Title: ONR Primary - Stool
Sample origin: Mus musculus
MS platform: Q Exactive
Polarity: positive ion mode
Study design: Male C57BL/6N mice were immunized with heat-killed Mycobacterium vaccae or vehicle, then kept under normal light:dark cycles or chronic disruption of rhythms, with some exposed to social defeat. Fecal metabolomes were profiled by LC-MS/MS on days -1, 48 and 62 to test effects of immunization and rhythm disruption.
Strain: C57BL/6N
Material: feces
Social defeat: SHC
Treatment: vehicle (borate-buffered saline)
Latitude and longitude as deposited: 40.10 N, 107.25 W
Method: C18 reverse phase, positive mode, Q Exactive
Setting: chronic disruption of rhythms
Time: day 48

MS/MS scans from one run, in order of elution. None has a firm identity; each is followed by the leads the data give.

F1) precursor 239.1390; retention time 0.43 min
102.0913	100	C5H12NO+
58.0655	61	C3H8N+
239.1395	47	precursor
140.0341	43	C6H6NO3+ (C6H13N lost)
136.0756	24	C8H10NO+
194.0809	16	C10H12NO3+ (C2H7N lost)
150.0546	15	C8H8NO2+ (C4H11NO lost)
84.0810	13	C5H10N+
165.0543	12	C9H9O3+ (C3H10N2 lost)
224.0905	12
182.0808	11	C9H12NO3+ (C3H7N lost)
87.0441	11	C4H7O2+
193.0965	11	C10H13N2O2+ (C2H6O lost)
222.0755	9
153.1020	8	C8H13N2O+ (C4H6O2 lost)
179.0562	7
70.0653	7	C4H8N+
221.0928	6
72.0811	6	C4H10N+
178.0863	5	C10H12NO2+ (C2H7NO lost)
101.0598	5	C5H9O2+
176.0708	4	C10H10NO2+ (C2H9NO lost)
Likely formula C12H18N2O3 ([M+H]+, ion C12H19N2O3+). This scan alone may not settle the call.

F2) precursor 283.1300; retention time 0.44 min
283.1303	100	precursor
74.0602	54	C3H8NO+
136.0618	53
70.0654	40	C4H8N+
137.0459	32
182.0807	29	C9H12NO3+
84.0808	23	C5H10N+
136.0750	21	C8H10NO+
265.1235	17
87.0440	16	C4H7O2+
165.0546	15	C9H9O3+
197.0913	13	C9H13N2O3+ (C4H6O2 lost)
150.0774	13
152.0704	11	C8H10NO2+
72.0810	10	C4H10N+
166.0611	9
56.0500	6	C3H6N+
112.0867	5
81.0336	5	C5H5O+
94.0652	5	C6H8N+
126.0545	5	C6H8NO2+
134.0961	4	C9H12N+
Likely formula C13H18N2O5 ([M+H]+, ion C13H19N2O5+).

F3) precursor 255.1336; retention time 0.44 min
255.1350	100	precursor
84.0809	30	C5H10N+
87.0439	18	C4H7O2+
139.0502	17	C6H7N2O2+
169.0971	16	C8H13N2O2+ (C4H6O2 lost)
185.0913	16	C8H13N2O3+ (C4H6O lost)
70.0655	12	C4H8N+
125.0711	12	C6H9N2O+
83.0604	12	C4H7N2+
195.1490	12
196.0718	11
126.0549	10	C6H8NO2+
130.0863	10	C6H12NO2+
150.1024	10
156.0768	9
110.0713	9
237.0879	9
238.0708	8
165.1392	7	C10H17N2+ (C2H2O4 lost)
123.0555	7	C6H7N2O+
152.0712	6	C8H10NO2+
210.1105	6
Likely formula C12H18N2O4 ([M+H]+, ion C12H19N2O4+). Likely class: Carboxylic acids and derivatives.
Structure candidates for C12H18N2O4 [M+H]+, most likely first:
- Pyridosine, Cc1cc(=O)c(O)cn1CCCCC(N)C(=O)O: 14%
- other: 86%
